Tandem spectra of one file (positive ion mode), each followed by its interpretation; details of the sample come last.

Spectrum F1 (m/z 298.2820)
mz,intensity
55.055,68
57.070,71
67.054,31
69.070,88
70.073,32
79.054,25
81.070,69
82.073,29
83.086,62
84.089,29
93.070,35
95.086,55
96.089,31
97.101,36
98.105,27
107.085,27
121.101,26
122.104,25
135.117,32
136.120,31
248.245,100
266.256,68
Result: Composition C19H37O2+; not identified further. What was isolated is the M+1 isotope of that ion. (p = 0.93). tR 7.1 min.

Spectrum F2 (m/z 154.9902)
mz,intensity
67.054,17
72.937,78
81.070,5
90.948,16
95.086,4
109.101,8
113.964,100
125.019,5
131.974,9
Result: Probably not a sample metabolite as such: iron adduct ion, FeC4H7N2O+. (p = 0.91). tR 7.1 min.

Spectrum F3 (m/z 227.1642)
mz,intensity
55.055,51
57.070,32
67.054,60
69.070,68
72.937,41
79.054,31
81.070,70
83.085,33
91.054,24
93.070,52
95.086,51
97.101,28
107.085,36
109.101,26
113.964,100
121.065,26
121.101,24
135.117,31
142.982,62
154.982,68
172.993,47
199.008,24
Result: Ion C13H23O3+, likely [M+H]+ of C13H22O3; structure open. (p = 0.76). tR 7.1 min.
Peak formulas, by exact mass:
  135.117 = C10H15+ (loss of C3H8O3)
  121.101 = C9H13+ (loss of C4H10O3)
  121.065 = C8H9O+ (loss of C5H14O2)
  109.101 = C8H13+ (loss of C5H10O3)
  107.085 = C8H11+ (loss of C5H12O3)
  97.101 = C7H13+ (loss of C6H10O3)
  95.086 = C7H11+ (loss of C6H12O3)
  93.070 = C7H9+ (loss of C6H14O3)
  91.054 = C7H7+ (loss of C6H16O3)
  83.085 = C6H11+ (loss of C7H12O3)
  81.070 = C6H9+ (loss of C7H14O3)
  79.054 = C6H7+ (loss of C7H16O3)
  69.070 = C5H9+ (loss of C8H14O3)
  67.054 = C5H7+ (loss of C8H16O3)
  57.070 = C4H9+ (loss of C9H14O3)
  55.055 = C4H7+ (loss of C9H16O3)

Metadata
Sample origin: Mus musculus
Instrument: Q Exactive
Preparation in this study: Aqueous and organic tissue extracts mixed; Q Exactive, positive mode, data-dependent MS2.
This injection: material: oesophagus tissue; extract: aqueous and organic extracts mixed; method: Q Exactive, positive mode, ddMS2
Project: Mice GIMap Oesophagus Positive
